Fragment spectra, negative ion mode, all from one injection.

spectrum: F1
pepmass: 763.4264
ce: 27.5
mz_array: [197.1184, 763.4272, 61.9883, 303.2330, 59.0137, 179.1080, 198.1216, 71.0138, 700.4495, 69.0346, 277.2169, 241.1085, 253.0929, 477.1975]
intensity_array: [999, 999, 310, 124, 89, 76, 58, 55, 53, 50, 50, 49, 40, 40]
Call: Low-mass fragments fit 71.0138 C3H3O2-, 59.0137 C2H3O2-.

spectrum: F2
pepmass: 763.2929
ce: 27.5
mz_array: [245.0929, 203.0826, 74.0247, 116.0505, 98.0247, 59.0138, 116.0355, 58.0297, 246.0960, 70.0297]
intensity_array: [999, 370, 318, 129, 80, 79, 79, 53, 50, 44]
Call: Low-mass fragments fit 116.0505 C8H6N-, 116.0355 C4H6NO3-, 98.0247 C4H4NO2-, 74.0247 C2H4NO2-, 59.0138 C2H3O2-, 58.0297 C2H4NO-. Often a marker: 74.0247 (glycinate); isomers are possible.

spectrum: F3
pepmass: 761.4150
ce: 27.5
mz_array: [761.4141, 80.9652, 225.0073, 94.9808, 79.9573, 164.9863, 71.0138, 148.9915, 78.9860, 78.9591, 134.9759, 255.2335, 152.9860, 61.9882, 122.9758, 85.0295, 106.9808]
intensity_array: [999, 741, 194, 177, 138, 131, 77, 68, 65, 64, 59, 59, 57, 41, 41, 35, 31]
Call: A weak lead: SQDG 29:3;O, C38H66O13S, [M-H]-.
Peaks:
- m/z 761.4141 C38H65O13S- (precursor)
- m/z 255.2335 C16H31O2-
- m/z 225.0073 C6H9O7S-
- m/z 164.9863 C4H5O5S-
- m/z 152.9860 C3H5O5S-
- m/z 148.9915 C4H5O4S-
- m/z 134.9759 C3H3O4S-
- m/z 122.9758 C2H3O4S-
- m/z 106.9808 C2H3O3S-
- m/z 94.9808 CH3O3S-
- m/z 85.0295 C4H5O2-
- m/z 80.9652 HO3S-
- m/z 78.9860 CH3O2S-
- m/z 71.0138 C3H3O2-

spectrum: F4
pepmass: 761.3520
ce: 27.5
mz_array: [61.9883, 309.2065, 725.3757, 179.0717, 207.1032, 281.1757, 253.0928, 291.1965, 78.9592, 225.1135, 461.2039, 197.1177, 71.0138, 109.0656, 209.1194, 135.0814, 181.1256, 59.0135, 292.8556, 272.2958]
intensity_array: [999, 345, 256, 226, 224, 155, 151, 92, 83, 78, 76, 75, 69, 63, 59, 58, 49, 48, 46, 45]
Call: Losses from the precursor: HCl to 725.3757. Low-mass fragments fit 135.0814 C9H11O-, 71.0138 C3H3O2-.

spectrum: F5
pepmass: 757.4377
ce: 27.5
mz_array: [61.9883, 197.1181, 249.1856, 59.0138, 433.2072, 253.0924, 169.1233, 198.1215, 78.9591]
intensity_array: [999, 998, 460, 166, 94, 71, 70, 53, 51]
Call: Low-mass fragments fit 169.1233 C10H17O2-, 59.0138 C2H3O2-.

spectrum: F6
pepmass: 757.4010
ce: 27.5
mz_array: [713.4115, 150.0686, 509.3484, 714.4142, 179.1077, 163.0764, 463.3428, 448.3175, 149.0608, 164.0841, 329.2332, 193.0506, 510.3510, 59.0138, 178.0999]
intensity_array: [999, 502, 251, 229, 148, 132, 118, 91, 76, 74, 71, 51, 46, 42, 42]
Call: Ion formula probably C38H61O15-.
Peaks:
- m/z 713.4115 C37H61O13-
- m/z 509.3484 C29H49O7-
- m/z 463.3428 C28H47O5-
- m/z 329.2332 C18H33O5-
- m/z 193.0506 C10H9O4-
- m/z 179.1077 C11H15O2-
- m/z 163.0764 C10H11O2-
- m/z 150.0686 C9H10O2-•
- m/z 149.0608 C9H9O2-
- m/z 59.0138 C2H3O2-

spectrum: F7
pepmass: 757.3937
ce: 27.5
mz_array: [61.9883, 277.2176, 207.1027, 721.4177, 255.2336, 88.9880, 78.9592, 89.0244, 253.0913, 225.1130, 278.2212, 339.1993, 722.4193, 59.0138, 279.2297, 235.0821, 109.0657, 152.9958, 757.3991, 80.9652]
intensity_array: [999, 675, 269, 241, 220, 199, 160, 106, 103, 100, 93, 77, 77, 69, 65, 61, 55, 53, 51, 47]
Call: Losses from the precursor: HCl to 721.4177. Low-mass fragments fit 109.0657 C7H9O-, 89.0244 C3H5O3-, 59.0138 C2H3O2-.

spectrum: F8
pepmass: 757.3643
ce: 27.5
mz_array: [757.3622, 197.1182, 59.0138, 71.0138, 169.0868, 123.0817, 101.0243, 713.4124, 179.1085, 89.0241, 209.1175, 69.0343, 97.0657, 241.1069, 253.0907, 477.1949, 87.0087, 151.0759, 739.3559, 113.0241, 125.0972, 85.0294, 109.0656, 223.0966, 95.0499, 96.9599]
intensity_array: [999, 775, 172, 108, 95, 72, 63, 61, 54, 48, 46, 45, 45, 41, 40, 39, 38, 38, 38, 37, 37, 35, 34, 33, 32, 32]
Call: Low-mass fragments fit 123.0817 C8H11O-, 101.0243 C4H5O3-, 97.0657 C6H9O-, 89.0241 C3H5O3-, 71.0138 C3H3O2-, 69.0343 C4H5O-, 59.0138 C2H3O2-.

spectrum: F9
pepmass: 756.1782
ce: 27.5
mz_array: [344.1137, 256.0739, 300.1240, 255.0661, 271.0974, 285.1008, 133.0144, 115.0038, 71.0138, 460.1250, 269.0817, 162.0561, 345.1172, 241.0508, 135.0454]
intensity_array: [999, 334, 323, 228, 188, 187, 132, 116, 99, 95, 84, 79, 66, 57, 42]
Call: Low-mass fragments fit 115.0038 C4H3O4-, 71.0138 C3H3O2-.

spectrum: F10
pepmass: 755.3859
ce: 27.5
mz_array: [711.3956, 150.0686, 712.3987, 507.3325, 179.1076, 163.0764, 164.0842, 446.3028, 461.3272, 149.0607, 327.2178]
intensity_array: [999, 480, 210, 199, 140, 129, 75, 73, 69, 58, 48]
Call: Likely formula C38H60O15 ([M-H]-, ion C38H59O15-).
Peaks:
- m/z 711.3956 C37H59O13-
- m/z 507.3325 C29H47O7-
- m/z 461.3272 C28H45O5-
- m/z 327.2178 C18H31O5-
- m/z 179.1076 C11H15O2-
- m/z 163.0764 C10H11O2-
- m/z 150.0686 C9H10O2-•
- m/z 149.0607 C9H9O2-

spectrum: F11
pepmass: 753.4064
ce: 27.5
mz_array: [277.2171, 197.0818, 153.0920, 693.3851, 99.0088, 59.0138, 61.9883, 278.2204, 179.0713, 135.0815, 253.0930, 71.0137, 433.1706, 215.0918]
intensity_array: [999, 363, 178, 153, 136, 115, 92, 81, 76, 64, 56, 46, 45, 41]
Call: Low-mass fragments fit 135.0815 C9H11O-, 99.0088 C4H3O3-, 59.0138 C2H3O2-.

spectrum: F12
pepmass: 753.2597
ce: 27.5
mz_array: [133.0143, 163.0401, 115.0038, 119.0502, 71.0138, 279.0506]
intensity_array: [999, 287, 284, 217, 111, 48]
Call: Low-mass fragments fit 119.0502 C8H7O-, 115.0038 C4H3O4-, 71.0138 C3H3O2-.

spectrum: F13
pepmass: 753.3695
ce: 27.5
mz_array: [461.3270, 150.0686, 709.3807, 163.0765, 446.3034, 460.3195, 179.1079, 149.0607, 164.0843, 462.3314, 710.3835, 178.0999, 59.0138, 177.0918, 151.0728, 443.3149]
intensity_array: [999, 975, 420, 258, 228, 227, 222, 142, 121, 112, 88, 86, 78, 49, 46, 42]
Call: Losses from the precursor: CO2 to 709.3807. Low-mass fragments fit 59.0138 C2H3O2-.

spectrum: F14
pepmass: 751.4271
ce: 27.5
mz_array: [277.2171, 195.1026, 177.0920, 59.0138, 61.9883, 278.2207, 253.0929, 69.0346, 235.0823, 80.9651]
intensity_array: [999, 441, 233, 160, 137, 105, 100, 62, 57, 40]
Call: Ion formula probably C40H63O13-.
Peaks:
- m/z 277.2171 C18H29O2-
- m/z 253.0929 C9H17O8-
- m/z 235.0823 C9H15O7-
- m/z 195.1026 C11H15O3-
- m/z 177.0920 C11H13O2-
- m/z 69.0346 C4H5O-
- m/z 59.0138 C2H3O2-

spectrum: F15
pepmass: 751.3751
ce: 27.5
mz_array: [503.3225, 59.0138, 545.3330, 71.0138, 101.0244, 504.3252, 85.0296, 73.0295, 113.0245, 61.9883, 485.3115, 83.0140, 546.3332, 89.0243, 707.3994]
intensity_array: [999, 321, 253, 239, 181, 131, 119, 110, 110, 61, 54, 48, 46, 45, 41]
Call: Low-mass fragments fit 113.0245 C5H5O3-, 101.0244 C4H5O3-, 85.0296 C4H5O2-, 73.0295 C3H5O2-, 71.0138 C3H3O2-, 59.0138 C2H3O2-.

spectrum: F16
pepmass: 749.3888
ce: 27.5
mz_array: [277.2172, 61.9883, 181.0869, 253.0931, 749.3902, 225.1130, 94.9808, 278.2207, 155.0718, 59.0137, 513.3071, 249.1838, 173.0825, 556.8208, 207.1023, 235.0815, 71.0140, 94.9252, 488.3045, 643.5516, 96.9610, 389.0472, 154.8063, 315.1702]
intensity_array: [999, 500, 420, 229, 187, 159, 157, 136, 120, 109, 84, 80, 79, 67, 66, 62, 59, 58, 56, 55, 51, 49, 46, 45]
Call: Low-mass fragments fit 173.0825 C8H13O4-, 155.0718 C8H11O3-, 71.0140 C3H3O2-, 59.0137 C2H3O2-.

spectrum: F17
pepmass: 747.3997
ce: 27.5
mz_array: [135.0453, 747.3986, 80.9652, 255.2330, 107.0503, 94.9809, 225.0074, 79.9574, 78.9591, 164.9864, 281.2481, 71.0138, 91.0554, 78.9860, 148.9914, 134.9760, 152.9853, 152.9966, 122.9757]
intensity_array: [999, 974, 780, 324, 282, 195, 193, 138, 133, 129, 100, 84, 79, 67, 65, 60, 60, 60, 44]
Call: Low-mass fragments fit 107.0503 C7H7O-, 91.0554 C7H7-, 71.0138 C3H3O2-.

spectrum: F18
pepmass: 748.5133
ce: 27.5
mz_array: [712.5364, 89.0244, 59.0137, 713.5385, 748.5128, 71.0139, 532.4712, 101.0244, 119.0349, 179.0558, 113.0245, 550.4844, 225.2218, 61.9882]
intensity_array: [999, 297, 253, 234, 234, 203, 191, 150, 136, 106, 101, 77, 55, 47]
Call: A weak lead: HexCer 34:2;O3, C40H75NO9, [M+Cl]-.
Peaks:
- m/z 748.5128 C40H75ClNO9- (precursor)
- m/z 712.5364 C40H74NO9-
- m/z 550.4844 C34H64NO4-
- m/z 179.0558 C6H11O6-
- m/z 119.0349 C4H7O4-
- m/z 113.0245 C5H5O3-
- m/z 101.0244 C4H5O3-
- m/z 89.0244 C3H5O3-
- m/z 71.0139 C3H3O2-
- m/z 59.0137 C2H3O2-

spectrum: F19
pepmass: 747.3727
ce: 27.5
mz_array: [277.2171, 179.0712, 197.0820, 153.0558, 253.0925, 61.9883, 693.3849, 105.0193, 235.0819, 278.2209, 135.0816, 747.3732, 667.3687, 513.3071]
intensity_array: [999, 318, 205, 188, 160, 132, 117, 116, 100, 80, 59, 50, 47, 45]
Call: Low-mass fragments fit 153.0558 C8H9O3-, 135.0816 C9H11O-, 105.0193 C3H5O4-.

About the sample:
Source given for the study: Adiantum capillus-veneris
Mass spectrometer: Q Exactive
Project: Reference metabolome of Adiantum capillus-veneris, several tissues, redundant spectra removed
